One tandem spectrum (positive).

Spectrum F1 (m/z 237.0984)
strong (>30%): 105.034 [C7H5O+] 163.076 192.066 237.098 [precursor]
medium (5-30%): 58.066 [C3H8N+] 59.050 [C3H7O+] 70.066 [C4H8N+] 86.097 101.060 [C5H9O2+] 121.065 [C8H9O+] 136.076 [C8H10NO+] 142.086 [C7H12NO2+ (C3HN3O lost)] 146.060 [C9H8NO+ (CH5N3O2 lost)] 149.060 174.055 179.057 [C7H7N4O2+ (C3H6O lost)] 190.087 193.072 195.113 202.050 220.097 222.075 [C9H10N4O3+•]
-> Best ion formula, uncertain: C10H13N4O3+. Observed at 30 s.

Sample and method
Species: Mus musculus
Acquired on: Q Exactive
Method: C18 positive mode DDA Q Exactive
Material: feces
Project: Maternal Infant Mouse Antibiotics
Accession: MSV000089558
